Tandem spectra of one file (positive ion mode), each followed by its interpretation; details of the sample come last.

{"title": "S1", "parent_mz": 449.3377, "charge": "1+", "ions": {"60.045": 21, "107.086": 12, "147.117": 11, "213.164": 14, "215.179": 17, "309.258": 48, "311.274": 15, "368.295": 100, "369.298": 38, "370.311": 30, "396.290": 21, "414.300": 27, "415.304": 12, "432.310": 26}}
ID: Likely formula C26H41NO4 ([M+NH4]+, ion C26H45N2O4+). Eluted at 4.5 min.
Peaks: m/z 414.300 C26H40NO3+; m/z 396.290 C26H38NO2+; m/z 370.311 C25H40NO+; m/z 368.295 C25H38NO+; m/z 311.274 C23H35+; m/z 309.258 C23H33+; m/z 215.179 C16H23+; m/z 213.164 C16H21+; m/z 147.117 C11H15+; m/z 107.086 C8H11+; m/z 60.045 C2H6NO+

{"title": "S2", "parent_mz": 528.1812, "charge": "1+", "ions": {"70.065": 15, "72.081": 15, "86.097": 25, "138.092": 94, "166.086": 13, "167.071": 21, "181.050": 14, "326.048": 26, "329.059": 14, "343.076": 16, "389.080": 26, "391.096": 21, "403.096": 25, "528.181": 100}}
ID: Ranked ion formulas (unconfirmed): C26H30N3O7S+, score 0.14. Low-mass fragments fit 167.071 C9H11O3+, 166.086 C9H12NO2+, 138.092 C8H12NO+, 86.097 C5H12N+, 72.081 C4H10N+, 70.065 C4H8N+. Eluted at 2.7 min.

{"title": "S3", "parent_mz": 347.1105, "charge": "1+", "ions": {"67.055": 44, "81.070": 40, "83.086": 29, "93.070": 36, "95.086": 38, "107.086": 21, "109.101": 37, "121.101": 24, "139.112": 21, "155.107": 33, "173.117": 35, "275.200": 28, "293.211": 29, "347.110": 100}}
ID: Likely formula C16H20O7 ([M+Na]+, ion C16H20NaO7+). Another ion of the same compound would help confirm this. Eluted at 4.0 min.
Peaks: m/z 347.110 precursor; m/z 173.117 C9H17O3+; m/z 155.107 C9H15O2+; m/z 139.112 C9H15O+; m/z 121.101 C9H13+; m/z 109.101 C8H13+; m/z 107.086 C8H11+; m/z 95.086 C7H11+; m/z 93.070 C7H9+; m/z 83.086 C6H11+; m/z 81.070 C6H9+; m/z 67.055 C5H7+

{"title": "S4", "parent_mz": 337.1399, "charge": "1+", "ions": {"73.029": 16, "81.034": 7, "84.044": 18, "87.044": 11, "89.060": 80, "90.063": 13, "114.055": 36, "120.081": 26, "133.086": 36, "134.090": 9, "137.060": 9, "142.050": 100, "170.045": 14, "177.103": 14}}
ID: Ranked ion formulas (unconfirmed): C16H21N2O6+, score 0.70. If right, neutral C16H20N2O6, [M+H]+. If C16H21N2O6+: fragment formulas: 177.103 C10H13N2O+, 170.045 C7H8NO4+, 142.050 C6H8NO3+, 137.060 C8H9O2+, 133.086 C6H13O3+, 120.081 C8H10N+, 114.055 C5H8NO2+, 89.060 C4H9O2+, 87.044 C4H7O2+, 84.044 C4H6NO+, 81.034 C5H5O+, 73.029 C3H5O2+. Eluted at 2.8 min.

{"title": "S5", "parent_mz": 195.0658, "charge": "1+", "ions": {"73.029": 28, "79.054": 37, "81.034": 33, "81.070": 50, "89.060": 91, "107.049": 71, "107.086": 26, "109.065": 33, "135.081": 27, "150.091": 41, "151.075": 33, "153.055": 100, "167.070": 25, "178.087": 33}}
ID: Mass differences fit CO to 167.070, C2H2O to 153.055, CO2 to 151.075, C3H2O3 to 109.065. Low-mass fragments fit 167.070 C9H11O3+, 153.055 C8H9O3+, 135.081 C9H11O+, 109.065 C7H9O+, 107.086 C8H11+, 107.049 C7H7O+, 89.060 C4H9O2+, 81.070 C6H9+, 81.034 C5H5O+, 79.054 C6H7+, 73.029 C3H5O2+. Eluted at 2.3 min.

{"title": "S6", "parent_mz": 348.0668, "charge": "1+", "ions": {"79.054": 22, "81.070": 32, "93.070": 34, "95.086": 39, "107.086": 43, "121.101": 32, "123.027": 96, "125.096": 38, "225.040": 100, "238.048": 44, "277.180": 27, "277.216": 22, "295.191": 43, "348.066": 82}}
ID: Low-mass fragments fit 125.096 C8H13O+, 121.101 C9H13+, 107.086 C8H11+, 95.086 C7H11+, 93.070 C7H9+, 81.070 C6H9+, 79.054 C6H7+. Eluted at 3.7 min.

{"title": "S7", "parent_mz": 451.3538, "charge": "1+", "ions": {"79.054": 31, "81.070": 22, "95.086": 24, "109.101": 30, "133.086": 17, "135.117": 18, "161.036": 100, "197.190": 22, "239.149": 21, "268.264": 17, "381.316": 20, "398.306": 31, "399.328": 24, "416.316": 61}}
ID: Ion formula probably C26H47N2O4+. Another ion of the same compound would help confirm this. Eluted at 4.7 min.
Peaks: m/z 416.316 C26H42NO3+; m/z 398.306 C26H40NO2+; m/z 268.264 C17H34NO+; m/z 197.190 C13H25O+; m/z 135.117 C10H15+; m/z 109.101 C8H13+; m/z 95.086 C7H11+; m/z 81.070 C6H9+; m/z 79.054 C6H7+

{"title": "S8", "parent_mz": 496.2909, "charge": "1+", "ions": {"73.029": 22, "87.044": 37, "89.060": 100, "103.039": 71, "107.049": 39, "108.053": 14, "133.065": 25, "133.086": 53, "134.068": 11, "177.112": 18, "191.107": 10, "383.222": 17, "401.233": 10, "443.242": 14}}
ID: Ion formula probably C26H42NO8+. Eluted at 3.1 min.
Peaks: m/z 443.242 C26H35O6+; m/z 401.233 C24H33O5+; m/z 383.222 C24H31O4+; m/z 191.107 C12H15O2+; m/z 177.112 C8H17O4+; m/z 133.086 C6H13O3+; m/z 133.065 C9H9O+; m/z 107.049 C7H7O+; m/z 103.039 C4H7O3+; m/z 89.060 C4H9O2+; m/z 87.044 C4H7O2+; m/z 73.029 C3H5O2+

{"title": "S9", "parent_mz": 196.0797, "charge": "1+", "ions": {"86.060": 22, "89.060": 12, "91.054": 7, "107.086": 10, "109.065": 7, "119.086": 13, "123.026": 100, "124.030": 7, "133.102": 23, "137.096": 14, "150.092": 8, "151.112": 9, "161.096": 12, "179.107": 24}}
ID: Ranked ion formulas (unconfirmed): C10H14NOS+, score 0.24. Low-mass fragments fit 150.092 C9H12NO+, 137.096 C9H13O+, 133.102 C10H13+, 119.086 C9H11+, 109.065 C7H9O+, 107.086 C8H11+, 91.054 C7H7+, 89.060 C4H9O2+, 86.060 C4H8NO+. Eluted at 2.7 min.

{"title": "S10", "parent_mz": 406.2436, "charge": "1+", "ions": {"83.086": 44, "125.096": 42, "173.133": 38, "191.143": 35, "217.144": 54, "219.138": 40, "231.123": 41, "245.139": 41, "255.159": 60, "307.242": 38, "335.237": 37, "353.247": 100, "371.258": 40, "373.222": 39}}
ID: Ion formula probably C19H36NO8+. Eluted at 3.6 min.
Peaks: m/z 255.159 C14H23O4+; m/z 245.139 C12H21O5+; m/z 231.123 C11H19O5+; m/z 219.138 C14H19O2+; m/z 217.144 C11H21O4+; m/z 191.143 C13H19O+; m/z 173.133 C13H17+; m/z 125.096 C8H13O+; m/z 83.086 C6H11+
Structure candidates for C19H32O8 [M+NH4]+, most likely first: 9,13-Dihydroxy-4-megastigmen-3-one 9-glucoside, CC(CCC1C(CO)=CC(=O)CC1(C)C)OC1OC(CO)C(O)C(O)C1O (14%); CC1=C(C=CC(C)O)C(C)(C)CC(OC2OC(CO)C(O)C(O)C2O)C1O (7%); CC1=C(C=CC(C)O)C(C)(C)CC(O)C1OC1OC(CO)C(O)C(O)C1O (3%); not listed (76%)

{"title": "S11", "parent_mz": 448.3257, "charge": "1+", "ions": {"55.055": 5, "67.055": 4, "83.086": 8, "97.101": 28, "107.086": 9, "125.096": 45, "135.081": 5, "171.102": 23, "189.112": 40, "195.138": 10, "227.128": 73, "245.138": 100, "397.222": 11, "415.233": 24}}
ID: Ion formula probably C23H46NO7+. Another ion of the same compound would help confirm this. Eluted at 4.0 min.
Peaks: m/z 245.138 C12H21O5+; m/z 227.128 C12H19O4+; m/z 195.138 C12H19O2+; m/z 189.112 C9H17O4+; m/z 171.102 C9H15O3+; m/z 135.081 C9H11O+; m/z 125.096 C8H13O+; m/z 107.086 C8H11+; m/z 97.101 C7H13+; m/z 83.086 C6H11+; m/z 67.055 C5H7+; m/z 55.055 C4H7+

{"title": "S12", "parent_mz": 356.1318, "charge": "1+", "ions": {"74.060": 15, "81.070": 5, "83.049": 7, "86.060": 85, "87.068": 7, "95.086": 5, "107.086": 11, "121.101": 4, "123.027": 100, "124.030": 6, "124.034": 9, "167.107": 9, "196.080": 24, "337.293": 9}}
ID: Ion formula probably C20H22NO3S+. Eluted at 4.4 min.
Peaks: m/z 196.080 C10H14NOS+; m/z 167.107 C10H15O2+; m/z 123.027 C7H7S+; m/z 107.086 C8H11+; m/z 95.086 C7H11+; m/z 86.060 C4H8NO+; m/z 83.049 C5H7O+; m/z 81.070 C6H9+; m/z 74.060 C3H8NO+
Structure candidates for C20H21NO3S [M+H]+, most likely first: CC(=O)N(C)CCC(Oc1cc(O)cc2ccccc12)c1cccs1 (in silico) (8%); CC(=O)N(C)CCC(Oc1ccc(O)c2ccccc12)c1cccs1 (in silico) (4%); not listed (88%)

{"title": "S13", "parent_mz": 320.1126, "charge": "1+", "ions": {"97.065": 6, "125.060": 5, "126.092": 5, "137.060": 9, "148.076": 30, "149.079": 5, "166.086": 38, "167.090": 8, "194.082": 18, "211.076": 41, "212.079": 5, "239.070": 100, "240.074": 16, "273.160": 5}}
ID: The ion is C16H18NO6+. This scan alone may not settle the call. Eluted at 3.2 min.
Peaks: m/z 239.070 C15H11O3+; m/z 211.076 C14H11O2+; m/z 194.082 C10H12NO3+; m/z 166.086 C9H12NO2+; m/z 137.060 C8H9O2+; m/z 125.060 C7H9O2+; m/z 97.065 C6H9O+

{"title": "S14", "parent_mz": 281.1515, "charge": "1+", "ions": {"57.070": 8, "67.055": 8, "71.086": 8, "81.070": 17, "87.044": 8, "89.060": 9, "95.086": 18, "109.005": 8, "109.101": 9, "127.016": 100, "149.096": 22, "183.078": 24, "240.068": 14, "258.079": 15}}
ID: Ranked ion formulas (unconfirmed): C12H26O5P+, score 0.34. Low-mass fragments fit 149.096 C10H13O+, 109.101 C8H13+, 95.086 C7H11+, 89.060 C4H9O2+, 87.044 C4H7O2+, 81.070 C6H9+, 71.086 C5H11+, 67.055 C5H7+, 57.070 C4H9+. Eluted at 4.4 min.

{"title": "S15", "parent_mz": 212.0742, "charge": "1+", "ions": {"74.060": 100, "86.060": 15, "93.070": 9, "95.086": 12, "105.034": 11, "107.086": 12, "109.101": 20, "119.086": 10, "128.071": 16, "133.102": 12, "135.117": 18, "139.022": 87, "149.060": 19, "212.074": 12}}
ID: Ion formula probably C10H14NO2S+. Eluted at 2.8 min.
Peaks: m/z 212.074 precursor; m/z 149.060 C9H9O2+; m/z 139.022 C7H7OS+; m/z 133.102 C10H13+; m/z 128.071 C6H10NO2+; m/z 119.086 C9H11+; m/z 109.101 C8H13+; m/z 107.086 C8H11+; m/z 105.034 C7H5O+; m/z 95.086 C7H11+; m/z 93.070 C7H9+; m/z 86.060 C4H8NO+; m/z 74.060 C3H8NO+

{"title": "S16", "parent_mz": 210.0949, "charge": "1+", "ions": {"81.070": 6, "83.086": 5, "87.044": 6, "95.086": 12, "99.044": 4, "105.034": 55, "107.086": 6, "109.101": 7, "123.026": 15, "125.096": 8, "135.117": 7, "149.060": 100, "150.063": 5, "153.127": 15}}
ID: Low-mass fragments fit 135.117 C10H15+, 125.096 C8H13O+, 109.101 C8H13+, 107.086 C8H11+, 95.086 C7H11+, 81.070 C6H9+. Eluted at 4.7 min.

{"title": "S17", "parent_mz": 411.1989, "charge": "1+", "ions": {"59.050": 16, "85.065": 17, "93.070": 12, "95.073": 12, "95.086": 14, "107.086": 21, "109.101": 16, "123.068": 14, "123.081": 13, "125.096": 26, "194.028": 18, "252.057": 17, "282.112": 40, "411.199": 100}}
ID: Likely formula C19H32O8 ([M+Na]+, ion C19H32NaO8+). Another ion of the same compound would help confirm this. Eluted at 3.7 min.
Peaks: m/z 411.199 precursor; m/z 125.096 C8H13O+; m/z 123.081 C8H11O+; m/z 109.101 C8H13+; m/z 107.086 C8H11+; m/z 95.086 C7H11+; m/z 93.070 C7H9+; m/z 85.065 C5H9O+; m/z 59.050 C3H7O+

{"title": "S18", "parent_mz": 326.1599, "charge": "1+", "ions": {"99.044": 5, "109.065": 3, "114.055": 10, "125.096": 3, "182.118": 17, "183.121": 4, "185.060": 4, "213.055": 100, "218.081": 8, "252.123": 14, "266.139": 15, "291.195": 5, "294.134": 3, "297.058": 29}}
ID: Ion formula probably C16H24NO6+. Eluted at 3.3 min.
Peaks: m/z 266.139 C14H20NO4+; m/z 252.123 C13H18NO4+; m/z 213.055 C13H9O3+; m/z 182.118 C10H16NO2+; m/z 114.055 C5H8NO2+; m/z 99.044 C5H7O2+

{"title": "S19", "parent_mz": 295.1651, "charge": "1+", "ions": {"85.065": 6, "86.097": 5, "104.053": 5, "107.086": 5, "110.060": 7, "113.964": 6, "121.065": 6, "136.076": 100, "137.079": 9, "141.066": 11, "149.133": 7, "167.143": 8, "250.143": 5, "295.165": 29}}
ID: Likely H-Tyr-Ile-OH, CCC(C)C(NC(=O)C(N)Cc1ccc(O)cc1)C(=O)O or a close isomer (C15H22N2O4, [M+H]+). Likely class: Carboxylic acids and derivatives. Eluted at 2.5 min.
Peaks: m/z 295.165 precursor; m/z 250.143 C14H20NO3+; m/z 167.143 C11H19O+; m/z 149.133 C11H17+; m/z 141.066 C6H9N2O2+; m/z 136.076 C8H10NO+; m/z 121.065 C8H9O+; m/z 110.060 C6H8NO+; m/z 107.086 C8H11+; m/z 86.097 C5H12N+; m/z 85.065 C5H9O+
Structure candidates for C15H22N2O4 [M+H]+, most likely first: H-Tyr-Ile-OH, CCC(C)C(NC(=O)C(N)Cc1ccc(O)cc1)C(=O)O (16%); H-Tyr-Leu-OH, CC(C)CC(NC(=O)C(N)Cc1ccc(O)cc1)C(=O)O (9%); not listed (75%)

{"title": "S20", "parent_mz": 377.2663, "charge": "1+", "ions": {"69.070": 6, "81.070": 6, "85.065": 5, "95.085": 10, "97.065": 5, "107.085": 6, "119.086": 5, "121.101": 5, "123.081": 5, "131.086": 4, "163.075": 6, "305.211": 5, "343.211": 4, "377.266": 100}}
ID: Ranked ion formulas (unconfirmed): C21H38NaO4+, score 0.11. Low-mass fragments fit 131.086 C10H11+, 123.081 C8H11O+, 121.101 C9H13+, 119.086 C9H11+, 107.085 C8H11+, 97.065 C6H9O+, 95.085 C7H11+, 85.065 C5H9O+, 81.070 C6H9+, 69.070 C5H9+. Eluted at 4.7 min.

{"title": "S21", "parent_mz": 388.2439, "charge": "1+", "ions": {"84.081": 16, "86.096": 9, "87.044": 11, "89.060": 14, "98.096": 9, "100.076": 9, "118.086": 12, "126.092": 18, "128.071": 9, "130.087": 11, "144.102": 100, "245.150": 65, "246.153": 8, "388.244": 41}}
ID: Ranked ion formulas (unconfirmed): C18H34N3O6+, score 0.47. Low-mass fragments fit 144.102 C7H14NO2+, 130.087 C6H12NO2+, 128.071 C6H10NO2+, 126.092 C7H12NO+, 118.086 C5H12NO2+, 100.076 C5H10NO+, 98.096 C6H12N+, 89.060 C4H9O2+, 87.044 C4H7O2+, 86.096 C5H12N+, 84.081 C5H10N+. Eluted at 2.0 min.

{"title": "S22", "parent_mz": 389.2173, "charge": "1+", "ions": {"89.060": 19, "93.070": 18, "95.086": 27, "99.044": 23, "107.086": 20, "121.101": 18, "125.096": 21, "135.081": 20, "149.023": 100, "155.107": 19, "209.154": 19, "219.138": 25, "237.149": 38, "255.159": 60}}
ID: Likely formula C19H32O8 ([M+H]+, ion C19H33O8+). Eluted at 3.8 min.
Peaks: m/z 255.159 C14H23O4+; m/z 237.149 C14H21O3+; m/z 209.154 C13H21O2+; m/z 155.107 C9H15O2+; m/z 149.023 C8H5O3+; m/z 135.081 C9H11O+; m/z 125.096 C8H13O+; m/z 121.101 C9H13+; m/z 107.086 C8H11+; m/z 99.044 C5H7O2+; m/z 95.086 C7H11+; m/z 93.070 C7H9+; m/z 89.060 C4H9O2+

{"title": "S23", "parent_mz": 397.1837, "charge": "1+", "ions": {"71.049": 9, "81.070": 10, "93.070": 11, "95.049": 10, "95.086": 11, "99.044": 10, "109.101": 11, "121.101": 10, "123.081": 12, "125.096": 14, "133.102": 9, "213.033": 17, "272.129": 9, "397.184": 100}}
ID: Likely formula C18H30O8 ([M+Na]+, ion C18H30NaO8+). Another ion of the same compound would help confirm this. Eluted at 3.6 min.
Peaks: m/z 397.184 precursor; m/z 133.102 C10H13+; m/z 125.096 C8H13O+; m/z 123.081 C8H11O+; m/z 121.101 C9H13+; m/z 109.101 C8H13+; m/z 99.044 C5H7O2+; m/z 95.086 C7H11+; m/z 95.049 C6H7O+; m/z 93.070 C7H9+; m/z 81.070 C6H9+; m/z 71.049 C4H7O+

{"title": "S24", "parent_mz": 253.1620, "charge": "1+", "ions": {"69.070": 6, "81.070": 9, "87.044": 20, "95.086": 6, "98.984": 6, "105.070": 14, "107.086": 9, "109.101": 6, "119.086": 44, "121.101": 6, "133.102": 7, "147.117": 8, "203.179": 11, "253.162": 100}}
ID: Ion formula probably C15H25OS+. Eluted at 4.7 min.
Peaks: m/z 253.162 precursor; m/z 203.179 C15H23+; m/z 147.117 C11H15+; m/z 133.102 C10H13+; m/z 121.101 C9H13+; m/z 119.086 C9H11+; m/z 109.101 C8H13+; m/z 107.086 C8H11+; m/z 105.070 C8H9+; m/z 95.086 C7H11+; m/z 81.070 C6H9+; m/z 69.070 C5H9+

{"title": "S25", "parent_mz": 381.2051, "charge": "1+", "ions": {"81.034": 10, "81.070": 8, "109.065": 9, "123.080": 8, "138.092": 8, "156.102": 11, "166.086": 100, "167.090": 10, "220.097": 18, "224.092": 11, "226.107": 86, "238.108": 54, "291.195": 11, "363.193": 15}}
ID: Low-mass fragments fit 156.102 C8H14NO2+, 138.092 C8H12NO+, 123.080 C8H11O+, 109.065 C7H9O+, 81.070 C6H9+, 81.034 C5H5O+. Eluted at 3.1 min.

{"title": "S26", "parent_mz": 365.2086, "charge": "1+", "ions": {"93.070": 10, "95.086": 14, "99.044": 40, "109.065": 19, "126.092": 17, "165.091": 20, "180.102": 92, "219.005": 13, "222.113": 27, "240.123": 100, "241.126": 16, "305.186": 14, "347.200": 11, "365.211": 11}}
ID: Low-mass fragments fit 165.091 C10H13O2+, 126.092 C7H12NO+, 109.065 C7H9O+, 99.044 C5H7O2+, 95.086 C7H11+, 93.070 C7H9+. Eluted at 3.5 min.

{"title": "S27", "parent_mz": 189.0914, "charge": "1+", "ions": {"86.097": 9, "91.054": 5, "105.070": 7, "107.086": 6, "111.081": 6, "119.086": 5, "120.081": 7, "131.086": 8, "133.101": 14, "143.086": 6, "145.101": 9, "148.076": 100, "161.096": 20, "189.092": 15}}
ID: Ion formula probably C12H13O2+. Another ion of the same compound would help confirm this. Some main peaks are unassigned, so the spectrum may be mixed. Eluted at 2.7 min.

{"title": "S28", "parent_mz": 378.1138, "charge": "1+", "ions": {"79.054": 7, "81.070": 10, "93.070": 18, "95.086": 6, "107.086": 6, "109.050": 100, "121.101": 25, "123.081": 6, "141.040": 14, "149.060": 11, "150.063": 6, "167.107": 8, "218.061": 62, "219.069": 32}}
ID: Ranked ion formulas (unconfirmed): C22H17FNO4+, score 0.32. Low-mass fragments fit 123.081 C8H11O+, 121.101 C9H13+, 109.050 C3H9O4+, 107.086 C8H11+, 95.086 C7H11+, 93.070 C7H9+, 81.070 C6H9+, 79.054 C6H7+. Eluted at 4.4 min.

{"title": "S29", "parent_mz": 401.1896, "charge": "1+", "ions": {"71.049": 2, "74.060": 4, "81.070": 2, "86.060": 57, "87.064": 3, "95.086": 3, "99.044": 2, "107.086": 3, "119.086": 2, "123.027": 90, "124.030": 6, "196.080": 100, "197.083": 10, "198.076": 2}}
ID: Ranked ion formulas (unconfirmed): C22H29N2O3S+, score 0.80. If right, neutral C22H28N2O3S, [M+H]+. If C22H29N2O3S+: assigned ions: 196.080 C10H14NOS+, 123.027 C7H7S+, 86.060 C4H8NO+. Eluted at 4.4 min.

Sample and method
Organism or sample type: Homo sapiens
Instrument: Q Exactive
Study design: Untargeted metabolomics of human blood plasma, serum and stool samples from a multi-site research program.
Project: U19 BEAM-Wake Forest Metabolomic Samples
Tags: Serum, Plasma, Fecal
Repository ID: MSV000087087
